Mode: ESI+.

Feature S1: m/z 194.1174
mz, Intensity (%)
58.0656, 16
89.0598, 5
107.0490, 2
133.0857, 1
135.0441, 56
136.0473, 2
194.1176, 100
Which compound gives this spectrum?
C11H16NO2+; most likely C11H16NO2 as [M]+. No structure assigned. Confidence 0.87. Retention time: 3.1 min.
Structure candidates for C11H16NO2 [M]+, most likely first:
- (4-carboxyphenyl)methyl-trimethylazanium, C[N+](C)(C)Cc1ccc(C(=O)O)cc1, p=57%
- (3-carboxyphenyl)methyl-trimethylazanium, C[N+](C)(C)Cc1cccc(C(=O)O)c1, p=6%
- none of these, p=37%
Peak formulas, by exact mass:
- 58.0656 = C3H8N+
- 107.0490 = C7H7O+ (C4H9NO lost)
- 135.0441 = C8H7O2+ (C3H9N lost)
- 194.1176 = precursor

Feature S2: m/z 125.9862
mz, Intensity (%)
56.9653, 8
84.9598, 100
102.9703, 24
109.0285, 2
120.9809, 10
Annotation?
Likely calcium adduct ion: CaC3H4NO2+. Confidence 0.65. Retention time: 3.1 min.

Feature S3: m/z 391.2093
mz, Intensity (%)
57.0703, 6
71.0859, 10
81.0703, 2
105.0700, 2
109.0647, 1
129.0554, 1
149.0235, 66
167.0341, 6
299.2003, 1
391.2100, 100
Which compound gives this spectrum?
C20H32NaO6+; most likely C20H32O6 as [M+Na]+. No structure assigned. This scan alone may not settle the call. Confidence 0.91. Retention time: 3.2 min.
Peak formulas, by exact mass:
- 57.0703 = C4H9+
- 71.0859 = C5H11+
- 149.0235 = C8H5O3+
- 167.0341 = C8H7O4+
- 391.2100 = precursor

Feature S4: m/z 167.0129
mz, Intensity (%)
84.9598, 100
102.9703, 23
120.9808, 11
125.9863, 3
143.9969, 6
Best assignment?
Likely inorganic or metal-containing ion. Confidence 0.80. Retention time: 3.2 min.

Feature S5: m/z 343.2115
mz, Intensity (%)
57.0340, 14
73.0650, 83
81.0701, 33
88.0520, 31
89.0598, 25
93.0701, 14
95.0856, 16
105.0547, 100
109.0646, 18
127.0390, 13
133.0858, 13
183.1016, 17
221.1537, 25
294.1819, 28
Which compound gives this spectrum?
Best ion formula, uncertain: C18H31O6+. Confidence 0.87. Retention time: 3.3 min.
Peak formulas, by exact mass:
- 57.0340 = C3H5O+
- 73.0650 = C4H9O+
- 81.0701 = C6H9+
- 89.0598 = C4H9O2+
- 93.0701 = C7H9+
- 95.0856 = C7H11+
- 105.0547 = C4H9O3+
- 109.0646 = C7H9O+
- 127.0390 = C6H7O3+
- 133.0858 = C6H13O3+
- 183.1016 = C10H15O3+
- 221.1537 = C14H21O2+
- 294.1819 = C17H26O4+•

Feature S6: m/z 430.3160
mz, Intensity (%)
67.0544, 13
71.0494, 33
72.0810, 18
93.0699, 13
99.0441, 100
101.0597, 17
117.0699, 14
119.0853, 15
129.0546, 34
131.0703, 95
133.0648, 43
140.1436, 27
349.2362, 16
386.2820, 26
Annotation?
Best ion formula, uncertain: C23H44NO6+. Confidence 0.76. Retention time: 3.3 min.
Peak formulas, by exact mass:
- 67.0544 = C5H7+
- 71.0494 = C4H7O+
- 93.0699 = C7H9+
- 99.0441 = C5H7O2+
- 101.0597 = C5H9O2+
- 117.0699 = C9H9+
- 119.0853 = C9H11+
- 129.0546 = C6H9O3+
- 131.0703 = C6H11O3+
- 133.0648 = C9H9O+
- 349.2362 = C21H33O4+ (C2H11NO2 lost)

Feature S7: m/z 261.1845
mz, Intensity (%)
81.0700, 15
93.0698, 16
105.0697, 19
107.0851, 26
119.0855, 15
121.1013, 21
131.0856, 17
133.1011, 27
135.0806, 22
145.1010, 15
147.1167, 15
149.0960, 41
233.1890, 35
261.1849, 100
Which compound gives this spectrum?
Precursor loses CO to 233.1890. Fragments with one fitting formula: 147.1167 C11H15+, 145.1010 C11H13+, 133.1011 C10H13+, 131.0856 C10H11+, 121.1013 C9H13+, 119.0855 C9H11+, 107.0851 C8H11+, 105.0697 C8H9+, 93.0698 C7H9+, 81.0700 C6H9+. No formula scored well. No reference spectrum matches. Retention time: 3.4 min.

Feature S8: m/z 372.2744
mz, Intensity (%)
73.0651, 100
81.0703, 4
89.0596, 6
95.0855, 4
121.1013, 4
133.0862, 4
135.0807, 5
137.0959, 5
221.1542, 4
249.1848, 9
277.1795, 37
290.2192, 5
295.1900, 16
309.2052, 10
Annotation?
C20H38NO5+; most likely C20H34O5 as [M+NH4]+. No structure assigned. Confidence 0.83. Retention time: 3.5 min.
Peak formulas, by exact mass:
- 73.0651 = C4H9O+
- 95.0855 = C7H11+
- 121.1013 = C9H13+
- 135.0807 = C9H11O+
- 137.0959 = C9H13O+
- 277.1795 = C17H25O3+ (C3H13NO2 lost)
- 295.1900 = C17H27O4+ (C3H11NO lost)
- 309.2052 = C18H29O4+ (C2H9NO lost)

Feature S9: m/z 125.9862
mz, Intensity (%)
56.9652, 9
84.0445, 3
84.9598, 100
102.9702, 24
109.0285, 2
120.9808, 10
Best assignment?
Likely calcium adduct ion: CaC3H4NO2+. Confidence 0.65. Retention time: 3.6 min.

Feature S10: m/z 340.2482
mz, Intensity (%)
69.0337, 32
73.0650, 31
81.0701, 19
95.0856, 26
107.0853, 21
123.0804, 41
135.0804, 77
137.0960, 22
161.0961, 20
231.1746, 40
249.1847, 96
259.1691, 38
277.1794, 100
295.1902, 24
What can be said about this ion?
C19H34NO4+; most likely C19H30O4 as [M+NH4]+. No structure assigned. Confidence 0.81. Retention time: 3.6 min.
Peak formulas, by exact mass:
- 69.0337 = C4H5O+
- 73.0650 = C4H9O+
- 81.0701 = C6H9+
- 95.0856 = C7H11+
- 107.0853 = C8H11+
- 123.0804 = C8H11O+
- 135.0804 = C9H11O+
- 137.0960 = C9H13O+
- 161.0961 = C11H13O+
- 231.1746 = C16H23O+
- 249.1847 = C16H25O2+ (C3H9NO2 lost)
- 259.1691 = C17H23O2+ (C2H11NO2 lost)
- 277.1794 = C17H25O3+ (C2H9NO lost)
- 295.1902 = C17H27O4+ (C2H7N lost)

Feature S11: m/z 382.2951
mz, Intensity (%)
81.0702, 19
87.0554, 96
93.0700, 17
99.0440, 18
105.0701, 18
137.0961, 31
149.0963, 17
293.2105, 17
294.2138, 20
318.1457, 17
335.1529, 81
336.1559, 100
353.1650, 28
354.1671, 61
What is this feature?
Best ion formula, uncertain: C22H40NO4+. Much of the strong signal is not assigned to this ion. Retention time: 3.7 min.

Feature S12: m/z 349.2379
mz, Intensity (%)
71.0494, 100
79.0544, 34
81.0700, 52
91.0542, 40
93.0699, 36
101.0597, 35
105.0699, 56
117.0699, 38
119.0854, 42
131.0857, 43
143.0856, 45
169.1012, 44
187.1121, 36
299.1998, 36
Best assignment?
C21H33O4+; most likely C21H32O4 as [M+H]+. No structure assigned. Confidence 0.72. Retention time: 3.8 min.
Peak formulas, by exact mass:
- 71.0494 = C4H7O+
- 79.0544 = C6H7+
- 81.0700 = C6H9+
- 91.0542 = C7H7+
- 93.0699 = C7H9+
- 101.0597 = C5H9O2+
- 105.0699 = C8H9+
- 117.0699 = C9H9+
- 119.0854 = C9H11+
- 131.0857 = C10H11+
- 143.0856 = C11H11+
- 169.1012 = C13H13+
- 187.1121 = C13H15O+
- 299.1998 = C20H27O2+ (CH6O2 lost)

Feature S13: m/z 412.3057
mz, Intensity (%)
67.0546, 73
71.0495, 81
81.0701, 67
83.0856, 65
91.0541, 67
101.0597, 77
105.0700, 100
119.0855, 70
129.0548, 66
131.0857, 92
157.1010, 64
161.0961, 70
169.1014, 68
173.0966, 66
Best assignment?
Best ion formula, uncertain: C23H42NO5+. Confidence 0.86. Retention time: 3.8 min.
Structure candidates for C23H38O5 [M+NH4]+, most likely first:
- Gemeprost, CCCCC(C)(C)C(O)C=CC1C(O)CC(=O)C1CCCCC=CC(=O)OC, p=10%
- none of these, p=90%
Peak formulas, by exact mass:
- 67.0546 = C5H7+
- 71.0495 = C4H7O+
- 81.0701 = C6H9+
- 83.0856 = C6H11+
- 91.0541 = C7H7+
- 101.0597 = C5H9O2+
- 105.0700 = C8H9+
- 119.0855 = C9H11+
- 129.0548 = C6H9O3+
- 131.0857 = C10H11+
- 157.1010 = C12H13+
- 161.0961 = C11H13O+
- 169.1014 = C13H13+
- 173.0966 = C12H13O+

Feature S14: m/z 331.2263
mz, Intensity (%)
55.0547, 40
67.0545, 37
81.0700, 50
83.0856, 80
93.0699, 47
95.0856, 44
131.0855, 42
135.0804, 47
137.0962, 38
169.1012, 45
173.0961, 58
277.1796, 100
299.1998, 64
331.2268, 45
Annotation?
C21H31O3+; most likely C21H30O3 as [M+H]+. No structure assigned. Confidence 0.72. Retention time: 3.8 min.
Peak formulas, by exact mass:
- 55.0547 = C4H7+
- 67.0545 = C5H7+
- 81.0700 = C6H9+
- 83.0856 = C6H11+
- 93.0699 = C7H9+
- 95.0856 = C7H11+
- 131.0855 = C10H11+
- 135.0804 = C9H11O+
- 137.0962 = C9H13O+
- 169.1012 = C13H13+
- 173.0961 = C12H13O+
- 277.1796 = C17H25O3+ (C4H6 lost)
- 299.1998 = C20H27O2+ (CH4O lost)
- 331.2268 = precursor

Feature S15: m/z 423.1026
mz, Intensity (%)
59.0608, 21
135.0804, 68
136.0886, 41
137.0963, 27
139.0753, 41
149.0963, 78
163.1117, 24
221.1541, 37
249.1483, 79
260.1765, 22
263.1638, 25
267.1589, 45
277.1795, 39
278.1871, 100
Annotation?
Fragments with one fitting formula: 59.0608 C2H7N2+. No formula scored well. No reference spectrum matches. Retention time: 3.9 min.

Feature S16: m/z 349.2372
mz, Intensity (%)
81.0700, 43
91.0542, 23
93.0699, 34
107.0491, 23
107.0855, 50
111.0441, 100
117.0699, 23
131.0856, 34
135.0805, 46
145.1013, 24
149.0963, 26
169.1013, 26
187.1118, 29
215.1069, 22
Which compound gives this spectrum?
C21H33O4+; most likely C21H32O4 as [M+H]+. No structure assigned. Confidence 0.72. Retention time: 4.0 min.
Peak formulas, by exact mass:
- 81.0700 = C6H9+
- 91.0542 = C7H7+
- 93.0699 = C7H9+
- 107.0491 = C7H7O+
- 107.0855 = C8H11+
- 111.0441 = C6H7O2+
- 117.0699 = C9H9+
- 131.0856 = C10H11+
- 135.0805 = C9H11O+
- 145.1013 = C11H13+
- 149.0963 = C10H13O+
- 169.1013 = C13H13+
- 187.1118 = C13H15O+

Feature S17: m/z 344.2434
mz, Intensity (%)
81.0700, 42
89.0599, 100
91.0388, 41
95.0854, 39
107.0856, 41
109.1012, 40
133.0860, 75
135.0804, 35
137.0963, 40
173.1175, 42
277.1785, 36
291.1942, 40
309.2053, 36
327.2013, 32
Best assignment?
Best ion formula, uncertain: C18H34NO5+. Confidence 0.60. Retention time: 4.1 min.
Peak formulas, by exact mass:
- 81.0700 = C6H9+
- 91.0388 = C3H7O3+
- 95.0854 = C7H11+
- 107.0856 = C8H11+
- 109.1012 = C8H13+
- 135.0804 = C9H11O+
- 137.0963 = C9H13O+
- 173.1175 = C9H17O3+
- 277.1785 = C17H25O3+ (CH9NO2 lost)
- 291.1942 = C18H27O3+ (2 H2O + NH3 lost)
- 309.2053 = C18H29O4+ (H2O + NH3 lost)

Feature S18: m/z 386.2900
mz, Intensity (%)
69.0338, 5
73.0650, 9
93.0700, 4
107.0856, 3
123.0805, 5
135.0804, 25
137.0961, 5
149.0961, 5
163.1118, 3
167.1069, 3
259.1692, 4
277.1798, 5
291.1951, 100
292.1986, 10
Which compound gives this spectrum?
Best ion formula, uncertain: C21H40NO5+. Confidence 0.86. Retention time: 4.1 min.
Structure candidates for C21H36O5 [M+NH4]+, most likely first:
- Carboprost, CCCCCC(C)(O)C=CC1C(O)CC(O)C1CC=CCCCC(=O)O, p=26%
- CCCCCC(O)CC=CC1C(O)CC(=O)C1CCCCCCC(=O)O, p=3%
- CCCCC(C)(O)CC=CC1C(O)CC(=O)C1CCCCCC(=O)OC, p=3%
- none of these, p=68%
Peak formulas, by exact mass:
- 69.0338 = C4H5O+
- 73.0650 = C4H9O+
- 123.0805 = C8H11O+
- 135.0804 = C9H11O+
- 137.0961 = C9H13O+
- 149.0961 = C10H13O+
- 291.1951 = C18H27O3+ (C3H13NO2 lost)

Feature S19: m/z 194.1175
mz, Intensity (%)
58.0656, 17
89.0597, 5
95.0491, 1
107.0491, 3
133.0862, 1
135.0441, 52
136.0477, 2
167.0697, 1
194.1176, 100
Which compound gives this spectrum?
C11H16NO2+; most likely C11H16NO2 as [M]+. No structure assigned. Confidence 0.87. Retention time: 4.3 min.
Structure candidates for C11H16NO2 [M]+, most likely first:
- (4-carboxyphenyl)methyl-trimethylazanium, C[N+](C)(C)Cc1ccc(C(=O)O)cc1, p=57%
- (3-carboxyphenyl)methyl-trimethylazanium, C[N+](C)(C)Cc1cccc(C(=O)O)c1, p=6%
- none of these, p=37%
Peak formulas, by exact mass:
- 58.0656 = C3H8N+
- 107.0491 = C7H7O+ (C4H9NO lost)
- 135.0441 = C8H7O2+ (C3H9N lost)
- 194.1176 = precursor

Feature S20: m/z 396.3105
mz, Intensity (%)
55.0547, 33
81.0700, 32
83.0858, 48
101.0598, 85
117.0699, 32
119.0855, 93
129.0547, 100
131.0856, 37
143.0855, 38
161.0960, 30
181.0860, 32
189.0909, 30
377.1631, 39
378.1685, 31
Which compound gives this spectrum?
Best ion formula, uncertain: C23H42NO4+. Confidence 0.59. Retention time: 4.5 min.
Peak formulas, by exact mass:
- 55.0547 = C4H7+
- 81.0700 = C6H9+
- 83.0858 = C6H11+
- 101.0598 = C5H9O2+
- 117.0699 = C9H9+
- 119.0855 = C9H11+
- 129.0547 = C6H9O3+
- 131.0856 = C10H11+
- 143.0855 = C11H11+
- 161.0960 = C11H13O+
- 181.0860 = C10H13O3+
- 189.0909 = C12H13O2+

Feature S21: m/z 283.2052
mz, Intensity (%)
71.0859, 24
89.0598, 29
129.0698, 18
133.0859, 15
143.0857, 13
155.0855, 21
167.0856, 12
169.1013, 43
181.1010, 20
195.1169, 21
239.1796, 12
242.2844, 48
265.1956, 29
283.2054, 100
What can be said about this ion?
Best ion formula, uncertain: C20H27O+. Confidence 0.63. Retention time: 4.6 min.
Peak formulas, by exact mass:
- 71.0859 = C5H11+
- 129.0698 = C10H9+
- 143.0857 = C11H11+
- 155.0855 = C12H11+
- 167.0856 = C13H11+
- 169.1013 = C13H13+
- 181.1010 = C14H13+
- 195.1169 = C15H15+ (C5H12O lost)
- 239.1796 = C18H23+ (C2H4O lost)
- 265.1956 = C20H25+ (H2O lost)
- 283.2054 = precursor

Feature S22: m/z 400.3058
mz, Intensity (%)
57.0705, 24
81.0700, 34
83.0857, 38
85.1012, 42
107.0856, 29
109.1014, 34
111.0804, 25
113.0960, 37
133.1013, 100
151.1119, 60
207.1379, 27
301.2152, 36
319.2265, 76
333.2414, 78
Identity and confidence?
Best ion formula, uncertain: C22H42NO5+. Confidence 0.86. Retention time: 4.6 min.
Peak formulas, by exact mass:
- 57.0705 = C4H9+
- 81.0700 = C6H9+
- 83.0857 = C6H11+
- 85.1012 = C6H13+
- 107.0856 = C8H11+
- 109.1014 = C8H13+
- 111.0804 = C7H11O+
- 113.0960 = C7H13O+
- 133.1013 = C10H13+
- 151.1119 = C10H15O+
- 207.1379 = C13H19O2+
- 301.2152 = C20H29O2+ (C2H13NO3 lost)
- 319.2265 = C20H31O3+ (C2H11NO2 lost)
- 333.2414 = C21H33O3+ (CH9NO2 lost)

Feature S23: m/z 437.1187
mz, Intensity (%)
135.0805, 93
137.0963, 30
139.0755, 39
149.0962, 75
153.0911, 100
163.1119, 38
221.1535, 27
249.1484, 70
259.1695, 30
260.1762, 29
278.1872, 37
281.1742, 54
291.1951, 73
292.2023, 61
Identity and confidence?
No formula scored well. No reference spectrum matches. Retention time: 4.6 min.

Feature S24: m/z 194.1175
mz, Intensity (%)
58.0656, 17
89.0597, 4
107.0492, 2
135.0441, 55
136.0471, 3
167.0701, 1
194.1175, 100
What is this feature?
C11H16NO2+; most likely C11H16NO2 as [M]+. No structure assigned. Confidence 0.88. Retention time: 4.7 min.
Structure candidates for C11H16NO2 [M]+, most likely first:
- (4-carboxyphenyl)methyl-trimethylazanium, C[N+](C)(C)Cc1ccc(C(=O)O)cc1, p=57%
- (3-carboxyphenyl)methyl-trimethylazanium, C[N+](C)(C)Cc1cccc(C(=O)O)c1, p=6%
- none of these, p=37%
Peak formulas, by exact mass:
- 58.0656 = C3H8N+
- 107.0492 = C7H7O+ (C4H9NO lost)
- 135.0441 = C8H7O2+ (C3H9N lost)
- 194.1175 = precursor

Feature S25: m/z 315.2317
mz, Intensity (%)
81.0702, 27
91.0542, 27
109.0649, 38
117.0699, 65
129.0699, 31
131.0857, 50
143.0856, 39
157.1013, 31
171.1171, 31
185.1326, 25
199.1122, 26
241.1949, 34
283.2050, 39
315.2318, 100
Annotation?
Tentatively the lipid FA 20:5;O methyl ester (C21H32O3, [M+H-H2O]+). Confidence 0.83. Retention time: 4.8 min.
Peak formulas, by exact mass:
- 81.0702 = C6H9+
- 91.0542 = C7H7+
- 109.0649 = C7H9O+
- 117.0699 = C9H9+
- 129.0699 = C10H9+
- 131.0857 = C10H11+
- 143.0856 = C11H11+
- 157.1013 = C12H13+
- 171.1171 = C13H15+
- 185.1326 = C14H17+
- 199.1122 = C14H15O+
- 241.1949 = C18H25+ (C3H6O2 lost)
- 283.2050 = C20H27O+ (CH4O lost)
- 315.2318 = precursor

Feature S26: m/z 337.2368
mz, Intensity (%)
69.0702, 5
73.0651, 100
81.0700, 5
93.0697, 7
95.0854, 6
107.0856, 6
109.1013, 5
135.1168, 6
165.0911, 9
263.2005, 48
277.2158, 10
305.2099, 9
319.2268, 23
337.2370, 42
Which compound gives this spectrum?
The ion is C20H33O4+. This scan alone may not settle the call. Confidence 0.91. Retention time: 4.8 min.
Peak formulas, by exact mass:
- 69.0702 = C5H9+
- 73.0651 = C4H9O+
- 81.0700 = C6H9+
- 93.0697 = C7H9+
- 95.0854 = C7H11+
- 107.0856 = C8H11+
- 109.1013 = C8H13+
- 135.1168 = C10H15+
- 165.0911 = C10H13O2+
- 263.2005 = C17H27O2+ (C3H6O2 lost)
- 277.2158 = C18H29O2+ (C2H4O2 lost)
- 305.2099 = C19H29O3+ (CH4O lost)
- 319.2268 = C20H31O3+ (H2O lost)
- 337.2370 = precursor

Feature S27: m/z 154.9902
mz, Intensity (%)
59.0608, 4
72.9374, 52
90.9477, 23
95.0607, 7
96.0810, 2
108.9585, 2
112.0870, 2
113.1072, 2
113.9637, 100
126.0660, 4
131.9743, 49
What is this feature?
Likely inorganic or metal-containing ion. Confidence 0.80. Retention time: 4.8 min.

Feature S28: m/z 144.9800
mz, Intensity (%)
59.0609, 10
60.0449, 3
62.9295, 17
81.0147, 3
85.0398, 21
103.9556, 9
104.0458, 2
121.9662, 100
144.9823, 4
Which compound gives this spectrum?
No formula scored well. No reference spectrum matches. Retention time: 4.9 min.

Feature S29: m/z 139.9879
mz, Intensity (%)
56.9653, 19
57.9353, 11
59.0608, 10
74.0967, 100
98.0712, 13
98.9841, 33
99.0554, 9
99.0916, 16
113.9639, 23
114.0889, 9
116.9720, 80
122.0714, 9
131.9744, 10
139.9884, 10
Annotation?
Likely inorganic or metal-containing ion. This scan alone may not settle the call. Confidence 0.78. Retention time: 5.0 min.

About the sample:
Source given for the study: environmental samples
Instrument: Q Exactive
Preparation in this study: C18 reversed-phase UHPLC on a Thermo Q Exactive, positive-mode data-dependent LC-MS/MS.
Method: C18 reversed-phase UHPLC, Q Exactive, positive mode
Title: EMP 500 Metabolomics
